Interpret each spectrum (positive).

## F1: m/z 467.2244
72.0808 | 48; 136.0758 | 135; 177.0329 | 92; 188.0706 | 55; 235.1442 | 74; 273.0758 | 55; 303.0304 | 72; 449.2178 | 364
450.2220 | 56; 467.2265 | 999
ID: The ion is C22H36NaO9+. A better scan would help confirm this. RT = 202 s

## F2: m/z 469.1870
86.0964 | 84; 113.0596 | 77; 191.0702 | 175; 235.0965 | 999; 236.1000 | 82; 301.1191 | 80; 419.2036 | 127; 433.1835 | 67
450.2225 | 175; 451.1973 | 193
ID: Ion formula probably C26H29O8+. (p = 0.81). RT = 202 s.
Peaks: 235.0965 C13H15O4+; 191.0702 C11H11O3+; 113.0596 C6H9O2+

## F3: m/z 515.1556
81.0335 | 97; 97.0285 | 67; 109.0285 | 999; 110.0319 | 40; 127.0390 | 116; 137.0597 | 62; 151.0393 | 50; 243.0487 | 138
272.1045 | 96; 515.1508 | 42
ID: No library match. No confident formula. By mass alone: 127.0390 C6H7O3+, 109.0285 C6H5O2+, 97.0285 C5H5O2+, 81.0335 C5H5O+. RT = 202 s

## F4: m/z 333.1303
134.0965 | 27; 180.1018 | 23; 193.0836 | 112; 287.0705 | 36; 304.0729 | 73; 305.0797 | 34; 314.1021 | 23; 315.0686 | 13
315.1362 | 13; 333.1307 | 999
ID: Ion formula probably C16H22NaO6+. RT = 203 s

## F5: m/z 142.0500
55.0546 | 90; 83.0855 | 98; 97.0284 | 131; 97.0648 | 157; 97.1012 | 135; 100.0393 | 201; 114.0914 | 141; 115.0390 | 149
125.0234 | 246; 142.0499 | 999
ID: The ion is C6H8NO3+. A better scan would help confirm this. (p = 0.96). RT = 204 s.
Peaks: 142.0499 C6H8NO3+ (precursor); 125.0234 C6H5O3+; 115.0390 C5H7O3+; 100.0393 C4H6NO2+; 97.0284 C5H5O2+; 55.0546 C4H7+

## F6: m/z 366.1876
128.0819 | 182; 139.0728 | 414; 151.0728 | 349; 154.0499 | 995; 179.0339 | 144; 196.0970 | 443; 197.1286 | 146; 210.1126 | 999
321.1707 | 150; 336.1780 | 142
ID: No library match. Candidate ion formulas, none certain: C15H24N7O4+ (score 0.19, explains 87%). Precursor loses CH2O to 336.1780. By mass alone: 154.0499 C7H8NO3+, 128.0819 C5H10N3O+. RT = 206 s

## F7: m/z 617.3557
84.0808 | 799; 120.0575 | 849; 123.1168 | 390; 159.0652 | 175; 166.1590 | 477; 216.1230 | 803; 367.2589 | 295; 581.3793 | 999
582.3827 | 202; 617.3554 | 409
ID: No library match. No confident formula. Precursor loses HCl to 581.3793. By mass alone: 166.1590 C11H20N+, 159.0652 C7H11O4+, 123.1168 C9H15+, 84.0808 C5H10N+. RT = 206 s

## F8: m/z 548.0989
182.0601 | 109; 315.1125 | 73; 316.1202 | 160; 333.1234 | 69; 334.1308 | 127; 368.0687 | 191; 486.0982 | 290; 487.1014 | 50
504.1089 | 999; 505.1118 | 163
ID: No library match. Candidate ion formulas, none certain: C23H27KNO10S+ (score 0.10, explains 91%). Precursor loses CO2 to 504.1089. RT = 206 s

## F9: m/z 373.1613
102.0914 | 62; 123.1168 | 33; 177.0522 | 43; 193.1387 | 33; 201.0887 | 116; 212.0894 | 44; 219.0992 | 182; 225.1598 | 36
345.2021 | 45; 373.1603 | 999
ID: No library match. No confident formula. By mass alone: 123.1168 C9H15+, 102.0914 C5H12NO+. RT = 207 s

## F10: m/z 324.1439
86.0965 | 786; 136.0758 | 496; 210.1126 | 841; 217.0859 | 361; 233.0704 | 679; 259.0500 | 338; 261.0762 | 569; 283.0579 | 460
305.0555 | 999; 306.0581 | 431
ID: Reads as metal adduct ion. (p = 0.55). RT = 207 s

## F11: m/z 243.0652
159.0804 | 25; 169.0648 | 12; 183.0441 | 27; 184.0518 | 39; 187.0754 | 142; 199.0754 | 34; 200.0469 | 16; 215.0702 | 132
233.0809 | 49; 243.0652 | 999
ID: C14H11O4+; most likely C14H10O4 as [M+H]+. No structure assigned. (p = 0.90). RT = 208 s.
Peaks: 243.0652 C14H11O4+ (precursor); 215.0702 C13H11O3+; 200.0469 C12H8O3+•; 199.0754 C13H11O2+; 187.0754 C12H11O2+; 184.0518 C12H8O2+•; 183.0441 C12H7O2+; 169.0648 C12H9O+; 159.0804 C11H11O+

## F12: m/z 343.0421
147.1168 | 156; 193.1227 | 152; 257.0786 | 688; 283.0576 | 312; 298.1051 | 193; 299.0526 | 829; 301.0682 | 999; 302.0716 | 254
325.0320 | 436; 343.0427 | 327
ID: C15H12NaO8+; most likely C15H12O8 as [M+Na]+. No structure assigned. Much of the strong signal is not assigned to this ion. RT = 208 s

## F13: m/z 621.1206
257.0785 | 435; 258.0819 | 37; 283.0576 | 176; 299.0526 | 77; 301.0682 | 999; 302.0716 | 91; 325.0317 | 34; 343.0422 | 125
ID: Ion formula probably C29H26NaO14+. Another ion of the same compound would help confirm this. (p = 0.73). RT = 208 s.
Peaks: 343.0422 C15H12NaO8+; 301.0682 C14H14NaO6+; 299.0526 C14H12NaO6+; 283.0576 C14H12NaO5+; 257.0785 C13H14NaO4+

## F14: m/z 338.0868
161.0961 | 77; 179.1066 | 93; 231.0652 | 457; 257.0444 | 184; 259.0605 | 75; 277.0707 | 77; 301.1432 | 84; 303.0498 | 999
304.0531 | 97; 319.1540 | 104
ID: Tentatively alternarian acid, COc1cc(O)c(C(=O)O)c(-c2c(C)cc(C(=O)O)oc2=O)c1 or a related isomer (C15H12O8, [M+NH4]+). (p = 0.60). RT = 208 s.
Peaks: 303.0498 C15H11O7+; 277.0707 C14H13O6+; 259.0605 C14H11O5+; 257.0444 C14H9O5+; 231.0652 C13H11O4+; 161.0961 C11H13O+
Ranked candidates for C15H12O8 [M+NH4]+: alternarian acid, COc1cc(O)c(C(=O)O)c(-c2c(C)cc(C(=O)O)oc2=O)c1 40%; COc1cc(O)cc(-c2c(C)cc(C(=O)O)oc2=O)c1C(=O)O 6%; COc1cc(O)c2c(=O)oc(C(=O)O)c(C(C)=CC(=O)O)c2c1 5%; COc1cc(O)c(C(=O)O)c(-c2c(C)cc(=O)oc2C(=O)O)c1 3%; not listed 46%

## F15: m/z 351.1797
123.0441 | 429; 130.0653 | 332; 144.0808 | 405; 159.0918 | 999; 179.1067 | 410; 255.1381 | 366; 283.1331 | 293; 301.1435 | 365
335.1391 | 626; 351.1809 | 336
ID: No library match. No confident formula. By mass alone: 159.0918 C10H11N2+, 144.0808 C10H10N+, 130.0653 C9H8N+, 123.0441 C7H7O2+. RT = 208 s

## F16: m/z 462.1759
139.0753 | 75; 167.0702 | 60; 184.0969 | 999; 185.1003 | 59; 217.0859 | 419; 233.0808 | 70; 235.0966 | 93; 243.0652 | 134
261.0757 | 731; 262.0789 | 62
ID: C23H28NO9+; most likely C23H27NO9 as [M+H]+. No structure assigned. (p = 0.81). RT = 208 s.
Peaks: 261.0757 C14H13O5+; 243.0652 C14H11O4+; 235.0966 C13H15O4+; 233.0808 C13H13O4+; 217.0859 C13H13O3+; 184.0969 C9H14NO3+; 167.0702 C9H11O3+; 139.0753 C8H11O2+

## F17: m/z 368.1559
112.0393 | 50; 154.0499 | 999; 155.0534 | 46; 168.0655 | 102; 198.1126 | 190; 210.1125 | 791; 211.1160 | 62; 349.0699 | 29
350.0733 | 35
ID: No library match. No confident formula. By mass alone: 168.0655 C8H10NO3+, 154.0499 C7H8NO3+. RT = 209 s

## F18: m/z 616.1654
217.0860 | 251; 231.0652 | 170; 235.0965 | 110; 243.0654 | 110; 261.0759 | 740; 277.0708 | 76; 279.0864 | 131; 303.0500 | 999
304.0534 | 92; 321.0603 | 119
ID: C29H30NO14+; most likely C29H26O14 as [M+NH4]+. No structure assigned. A better scan would help confirm this. (p = 0.77). RT = 209 s.
Peaks: 321.0603 C15H13O8+; 303.0500 C15H11O7+; 279.0864 C14H15O6+; 277.0708 C14H13O6+; 261.0759 C14H13O5+; 243.0654 C14H11O4+; 235.0965 C13H15O4+; 231.0652 C13H11O4+; 217.0860 C13H13O3+

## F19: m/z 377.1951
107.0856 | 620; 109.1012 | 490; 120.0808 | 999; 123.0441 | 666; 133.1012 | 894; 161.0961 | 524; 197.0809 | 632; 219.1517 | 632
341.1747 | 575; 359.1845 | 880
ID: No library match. Candidate ion formulas, none certain: C16H30ClN4O4+ (score 0.19, explains 91%). Precursor loses H2O to 359.1845, 2 H2O to 341.1747. By mass alone: 133.1012 C10H13+, 123.0441 C7H7O2+, 120.0808 C8H10N+, 109.1012 C8H13+, 107.0856 C8H11+. RT = 210 s

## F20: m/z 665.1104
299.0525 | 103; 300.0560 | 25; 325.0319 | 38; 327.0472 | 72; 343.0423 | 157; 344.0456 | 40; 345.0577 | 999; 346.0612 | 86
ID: C30H26NaO16+; most likely C30H26O16 as [M+Na]+. No structure assigned. (p = 0.71). RT = 210 s.
Peaks: 345.0577 C15H14NaO8+; 343.0423 C15H12NaO8+; 327.0472 C15H12NaO7+; 299.0525 C14H12NaO6+

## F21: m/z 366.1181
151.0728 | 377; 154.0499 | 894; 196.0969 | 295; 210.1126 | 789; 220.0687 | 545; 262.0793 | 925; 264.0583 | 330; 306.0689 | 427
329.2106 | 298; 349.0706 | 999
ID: Ion formula probably C17H20NO8+. A better scan would help confirm this. Much of the strong signal is not assigned to this ion. RT = 210 s

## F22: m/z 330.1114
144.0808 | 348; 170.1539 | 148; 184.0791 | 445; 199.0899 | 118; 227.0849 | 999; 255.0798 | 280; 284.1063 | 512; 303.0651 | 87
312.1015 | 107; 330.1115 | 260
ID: Ion formula probably C13H20N3O5S+. (p = 0.51). RT = 211 s.
Peaks: 330.1115 C13H20N3O5S+ (precursor); 312.1015 C13H18N3O4S+; 284.1063 C12H18N3O3S+; 255.0798 C11H15N2O3S+; 227.0849 C10H15N2O2S+; 199.0899 C9H15N2OS+; 184.0791 C9H14NOS+; 170.1539 C10H20NO+; 144.0808 C10H10N+

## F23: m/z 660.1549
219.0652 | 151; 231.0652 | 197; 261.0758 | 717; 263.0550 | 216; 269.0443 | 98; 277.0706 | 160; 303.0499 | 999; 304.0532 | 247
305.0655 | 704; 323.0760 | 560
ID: Ion formula probably C30H30NO16+. Another ion of the same compound would help confirm this. (p = 0.69). RT = 211 s.
Peaks: 323.0760 C15H15O8+; 305.0655 C15H13O7+; 303.0499 C15H11O7+; 277.0706 C14H13O6+; 269.0443 C15H9O5+; 263.0550 C13H11O6+; 261.0758 C14H13O5+; 231.0652 C13H11O4+; 219.0652 C12H11O4+

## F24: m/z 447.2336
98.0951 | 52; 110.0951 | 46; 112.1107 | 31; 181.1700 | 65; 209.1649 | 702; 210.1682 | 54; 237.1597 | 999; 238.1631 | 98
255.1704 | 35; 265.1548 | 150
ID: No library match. Candidate ion formulas, none certain: C20H35N2O9+ (score 0.35, explains 60%). RT = 211 s

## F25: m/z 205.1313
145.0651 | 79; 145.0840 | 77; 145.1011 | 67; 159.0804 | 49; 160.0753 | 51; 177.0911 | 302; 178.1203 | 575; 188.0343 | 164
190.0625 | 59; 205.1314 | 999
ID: Ion formula probably C10H18N2NaO+. A better scan would help confirm this. RT = 212 s

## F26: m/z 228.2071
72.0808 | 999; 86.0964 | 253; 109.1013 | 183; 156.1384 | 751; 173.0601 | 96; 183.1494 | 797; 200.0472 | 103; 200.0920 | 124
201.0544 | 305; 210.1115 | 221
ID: The ion is C12H26N3O+. A better scan would help confirm this. (p = 0.94). RT = 212 s.
Peaks: 183.1494 C10H19N2O+; 156.1384 C9H18NO+; 109.1013 C8H13+; 86.0964 C5H12N+; 72.0808 C4H10N+

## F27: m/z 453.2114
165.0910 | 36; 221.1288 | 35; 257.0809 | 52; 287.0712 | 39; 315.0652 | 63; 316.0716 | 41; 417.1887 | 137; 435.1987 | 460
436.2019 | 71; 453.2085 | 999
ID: Ion formula probably C21H34NaO9+. A better scan would help confirm this. (p = 0.64). RT = 212 s.
Peaks: 453.2085 C21H34NaO9+ (precursor); 435.1987 C21H32NaO8+; 165.0910 C10H13O2+

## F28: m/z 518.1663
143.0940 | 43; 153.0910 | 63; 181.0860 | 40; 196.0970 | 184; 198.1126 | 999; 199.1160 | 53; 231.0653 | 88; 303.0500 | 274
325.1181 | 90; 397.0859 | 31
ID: Ion formula probably C25H28NO11+. Another ion of the same compound would help confirm this. (p = 0.58). RT = 212 s.
Peaks: 303.0500 C15H11O7+; 231.0653 C13H11O4+; 198.1126 C10H16NO3+; 196.0970 C10H14NO3+; 181.0860 C10H13O3+; 153.0910 C9H13O2+

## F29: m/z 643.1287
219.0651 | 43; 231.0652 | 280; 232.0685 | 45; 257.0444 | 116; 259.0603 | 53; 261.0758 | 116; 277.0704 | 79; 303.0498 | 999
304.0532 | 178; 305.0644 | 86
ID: Ion formula probably C30H27O16+. (p = 0.84). RT = 213 s.
Peaks: 303.0498 C15H11O7+; 277.0704 C14H13O6+; 261.0758 C14H13O5+; 259.0603 C14H11O5+; 257.0444 C14H9O5+; 231.0652 C13H11O4+; 219.0651 C12H11O4+

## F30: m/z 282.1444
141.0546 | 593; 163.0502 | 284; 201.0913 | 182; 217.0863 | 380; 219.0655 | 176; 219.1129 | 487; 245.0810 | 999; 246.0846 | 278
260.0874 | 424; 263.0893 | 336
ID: Ion formula probably C13H20N3O4+. RT = 213 s

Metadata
Source: Alternaria
Acquired on: Q Exactive
Study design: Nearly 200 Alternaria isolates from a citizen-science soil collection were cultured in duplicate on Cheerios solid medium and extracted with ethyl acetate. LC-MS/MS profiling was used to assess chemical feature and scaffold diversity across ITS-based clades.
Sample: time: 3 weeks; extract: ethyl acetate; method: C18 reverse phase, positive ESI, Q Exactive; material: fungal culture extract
Data set: Chemical and Genetic Fungal Diversity
Tags: LCMS, ALTERNARIA
Repository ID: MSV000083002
